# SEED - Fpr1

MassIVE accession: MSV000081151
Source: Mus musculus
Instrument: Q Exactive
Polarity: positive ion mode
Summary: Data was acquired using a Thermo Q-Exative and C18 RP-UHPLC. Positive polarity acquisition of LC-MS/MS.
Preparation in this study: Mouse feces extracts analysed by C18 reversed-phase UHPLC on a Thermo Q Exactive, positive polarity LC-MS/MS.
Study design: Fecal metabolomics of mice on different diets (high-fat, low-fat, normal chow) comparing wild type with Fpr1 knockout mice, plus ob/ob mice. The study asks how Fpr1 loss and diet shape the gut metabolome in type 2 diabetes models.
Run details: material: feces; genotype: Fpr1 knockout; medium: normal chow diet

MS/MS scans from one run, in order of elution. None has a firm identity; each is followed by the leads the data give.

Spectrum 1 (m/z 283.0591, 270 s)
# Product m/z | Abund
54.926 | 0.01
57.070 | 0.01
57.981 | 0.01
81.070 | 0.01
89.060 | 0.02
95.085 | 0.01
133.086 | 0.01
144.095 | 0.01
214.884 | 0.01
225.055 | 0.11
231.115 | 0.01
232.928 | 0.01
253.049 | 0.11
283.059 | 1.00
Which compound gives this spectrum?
[M+H]+ of C16H10O5; probably Pseudobaptigenin, O=c1c(-c2ccc3c(c2)OCO3)coc2cc(O)ccc12 or a near isomer.
Candidates for C16H10O5 [M+H]+, with the chance of each: Pseudobaptigenin, O=c1c(-c2ccc3c(c2)OCO3)coc2cc(O)ccc12 0.37; 2-(1,3-benzodioxol-5-yl)-3-hydroxychromen-4-one, O=c1c(O)c(-c2ccc3c(c2)OCO3)oc2ccccc12 0.05; other 0.58
Assigned peaks: 225.055: C14H9O3+ (loss of C2H2O2); 253.049: C15H9O4+ (loss of CH2O); 283.059: C16H11O5+ precursor

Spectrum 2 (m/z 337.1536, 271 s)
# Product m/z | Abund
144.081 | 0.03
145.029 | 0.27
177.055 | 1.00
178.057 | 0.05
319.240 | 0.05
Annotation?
[M+H]+ of C20H20N2O3; best candidate, uncertain: COc1cc(C=CC(=O)NCCc2c[nH]c3ccccc23)ccc1O.
Candidates for C20H20N2O3 [M+H]+, with the chance of each: COc1cc(C=CC(=O)NCCc2c[nH]c3ccccc23)ccc1O 0.56; other 0.44
Assigned peaks: 145.029: C9H5O2+ (loss of C11H16N2O); 177.055: C10H9O3+ (loss of C10H12N2)

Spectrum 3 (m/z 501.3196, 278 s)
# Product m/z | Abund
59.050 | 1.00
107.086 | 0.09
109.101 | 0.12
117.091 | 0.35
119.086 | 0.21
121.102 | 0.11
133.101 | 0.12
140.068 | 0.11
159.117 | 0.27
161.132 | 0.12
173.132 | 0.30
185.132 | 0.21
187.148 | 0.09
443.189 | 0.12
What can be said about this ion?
Ion C30H45O6+, likely [M+H]+ of C30H44O6; structure open.
Assigned peaks: 59.050: C3H7O+; 107.086: C8H11+; 109.101: C8H13+; 117.091: C6H13O2+; 119.086: C9H11+; 121.102: C9H13+; 133.101: C10H13+; 159.117: C12H15+; 161.132: C12H17+; 173.132: C13H17+; 185.132: C14H17+; 187.148: C14H19+

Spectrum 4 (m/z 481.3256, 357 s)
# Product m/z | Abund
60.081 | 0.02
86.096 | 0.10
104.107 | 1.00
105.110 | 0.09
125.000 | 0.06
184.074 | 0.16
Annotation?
Tentative composition C29H46NaO4+. Another ion of the same compound would help confirm this. Much of the strong signal is not assigned to this ion.

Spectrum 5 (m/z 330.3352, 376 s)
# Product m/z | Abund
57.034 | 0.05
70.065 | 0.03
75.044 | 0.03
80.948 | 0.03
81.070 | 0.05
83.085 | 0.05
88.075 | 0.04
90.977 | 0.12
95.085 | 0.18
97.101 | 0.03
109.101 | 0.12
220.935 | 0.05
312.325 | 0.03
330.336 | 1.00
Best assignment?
Losses from the precursor: H2O to 312.325. Fragments with one fitting formula: 109.101 C8H13+, 97.101 C7H13+, 95.085 C7H11+, 88.075 C4H10NO+, 83.085 C6H11+, 81.070 C6H9+, 75.044 C3H7O2+, 70.065 C4H8N+, 57.034 C3H5O+. Possible markers: 70.065 (proline immonium). No confident formula. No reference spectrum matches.

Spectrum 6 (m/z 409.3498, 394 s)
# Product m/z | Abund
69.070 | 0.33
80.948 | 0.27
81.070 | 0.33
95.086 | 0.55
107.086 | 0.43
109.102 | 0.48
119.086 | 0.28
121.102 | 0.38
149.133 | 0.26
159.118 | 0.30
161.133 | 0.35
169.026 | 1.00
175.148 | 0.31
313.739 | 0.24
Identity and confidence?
Fragments with one fitting formula: 161.133 C12H17+, 159.118 C12H15+, 149.133 C11H17+, 121.102 C9H13+, 119.086 C9H11+, 109.102 C8H13+, 107.086 C8H11+, 95.086 C7H11+, 81.070 C6H9+, 69.070 C5H9+. No confident formula. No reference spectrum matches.

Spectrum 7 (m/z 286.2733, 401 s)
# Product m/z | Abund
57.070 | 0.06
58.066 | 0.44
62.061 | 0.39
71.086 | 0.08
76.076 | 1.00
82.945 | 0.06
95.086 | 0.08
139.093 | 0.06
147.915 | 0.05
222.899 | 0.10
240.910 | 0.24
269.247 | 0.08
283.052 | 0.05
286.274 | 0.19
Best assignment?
[M+H]+ of C17H35NO2; a weak lead is Pentadecanoyl Ethanolamide, CCCCCCCCCCCCCCC(=O)NCCO or something close to it.
Candidates for C17H35NO2 [M+H]+, with the chance of each: Pentadecanoyl Ethanolamide, CCCCCCCCCCCCCCC(=O)NCCO 0.17; N-(2-hydroxypropyl)tetradecanamide, CCCCCCCCCCCCCC(=O)NCC(C)O 0.05; other 0.78
Assigned peaks: 57.070: C4H9+; 58.066: C3H8N+; 62.061: C2H8NO+; 71.086: C5H11+; 76.076: C3H10NO+; 95.086: C7H11+ (loss of C10H25NO2); 269.247: C17H33O2+ (loss of NH3); 286.274: C17H36NO2+ precursor

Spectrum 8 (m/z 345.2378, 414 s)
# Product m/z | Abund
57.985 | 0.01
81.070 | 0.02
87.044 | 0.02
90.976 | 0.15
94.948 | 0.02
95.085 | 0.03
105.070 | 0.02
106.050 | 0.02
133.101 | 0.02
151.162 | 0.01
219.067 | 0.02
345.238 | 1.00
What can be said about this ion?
Fragments with one fitting formula: 133.101 C10H13+, 106.050 C3H8NO3+, 105.070 C8H9+, 95.085 C7H11+, 87.044 C4H7O2+, 81.070 C6H9+. No confident formula. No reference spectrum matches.

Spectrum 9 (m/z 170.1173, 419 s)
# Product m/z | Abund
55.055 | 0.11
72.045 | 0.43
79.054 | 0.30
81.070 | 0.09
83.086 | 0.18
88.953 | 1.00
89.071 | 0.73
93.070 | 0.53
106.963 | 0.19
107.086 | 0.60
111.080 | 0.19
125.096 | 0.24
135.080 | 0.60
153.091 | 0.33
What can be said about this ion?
Ion formula C9H16NO2+; adduct and structure open.
Assigned peaks: 55.055: C4H7+ (loss of C5H9NO2); 72.045: C3H6NO+ (loss of C6H10O); 79.054: C6H7+ (loss of C3H9NO2); 81.070: C6H9+ (loss of C3H7NO2); 83.086: C6H11+ (loss of C3H5NO2); 93.070: C7H9+ (loss of C2H7NO2); 107.086: C8H11+ (loss of CH5NO2); 111.080: C7H11O+ (loss of C2H5NO); 125.096: C8H13O+ (loss of CH3NO); 135.080: C9H11O+ (loss of H2O + NH3); 153.091: C9H13O2+ (loss of NH3)

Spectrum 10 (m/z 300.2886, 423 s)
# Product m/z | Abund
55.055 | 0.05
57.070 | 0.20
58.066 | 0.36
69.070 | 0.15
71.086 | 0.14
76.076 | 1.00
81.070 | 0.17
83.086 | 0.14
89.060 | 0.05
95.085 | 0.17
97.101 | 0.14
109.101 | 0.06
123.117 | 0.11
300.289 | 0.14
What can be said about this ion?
[M+H]+ of C18H37NO2; a weak lead is N-(2-hydroxypropyl)pentadecanamide, CCCCCCCCCCCCCCC(=O)NCC(C)O or something close to it. Class: Fatty Acyls.
Candidates for C18H37NO2 [M+H]+, with the chance of each: N-(2-hydroxypropyl)pentadecanamide, CCCCCCCCCCCCCCC(=O)NCC(C)O 0.63; N-(3-hydroxypropyl)pentadecanamide, CCCCCCCCCCCCCCC(=O)NCCCO 0.13; other 0.24
Assigned peaks: 55.055: C4H7+; 57.070: C4H9+; 58.066: C3H8N+; 69.070: C5H9+; 71.086: C5H11+; 76.076: C3H10NO+; 81.070: C6H9+; 83.086: C6H11+; 95.085: C7H11+; 97.101: C7H13+; 109.101: C8H13+ (loss of C10H25NO2); 123.117: C9H15+ (loss of C9H23NO2); 300.289: C18H38NO2+ precursor

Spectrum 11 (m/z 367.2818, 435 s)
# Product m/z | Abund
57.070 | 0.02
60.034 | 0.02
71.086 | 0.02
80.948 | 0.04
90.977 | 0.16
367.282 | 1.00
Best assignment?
Fragments with one fitting formula: 71.086 C5H11+, 57.070 C4H9+. No confident formula. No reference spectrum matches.

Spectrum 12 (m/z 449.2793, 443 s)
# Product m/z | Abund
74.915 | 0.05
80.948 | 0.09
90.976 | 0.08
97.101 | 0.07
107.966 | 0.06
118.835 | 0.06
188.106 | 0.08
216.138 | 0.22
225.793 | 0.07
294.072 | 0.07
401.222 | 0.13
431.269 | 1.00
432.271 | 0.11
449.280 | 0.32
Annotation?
Losses from the precursor: H2O to 431.269. Ranked ion formulas (unconfirmed): C28H37N2O3+, score 0.80. Top candidate: [M+H]+ of C28H36N2O3. Assuming C28H37N2O3+: main product ions: 431.269 C28H35N2O2+, 401.222 C26H29N2O2+, 216.138 C14H18NO+, 97.101 C7H13+. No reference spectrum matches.

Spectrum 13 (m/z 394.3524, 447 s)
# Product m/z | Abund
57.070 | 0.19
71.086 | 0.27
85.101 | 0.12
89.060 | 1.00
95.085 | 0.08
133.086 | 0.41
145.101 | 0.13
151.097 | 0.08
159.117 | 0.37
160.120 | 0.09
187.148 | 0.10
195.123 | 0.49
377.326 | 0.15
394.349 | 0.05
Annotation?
[M+NH4]+ of C21H44O5; a weak lead is 2-[2-[2-(2-tridecoxyethoxy)ethoxy]ethoxy]ethanol, CCCCCCCCCCCCCOCCOCCOCCOCCO or something close to it. Class: Organooxygen compounds.
Candidates for C21H44O5 [M+NH4]+, with the chance of each: 2-[2-[2-(2-tridecoxyethoxy)ethoxy]ethoxy]ethanol, CCCCCCCCCCCCCOCCOCCOCCOCCO 0.58; other 0.42
Assigned peaks: 57.070: C4H9+; 71.086: C5H11+; 85.101: C6H13+; 95.085: C7H11+; 145.101: C11H13+; 151.097: C6H15O4+; 159.117: C12H15+; 187.148: C14H19+; 195.123: C8H19O5+ (loss of C13H29N); 377.326: C21H45O5+ (loss of NH3); 394.349: C21H48NO5+ precursor
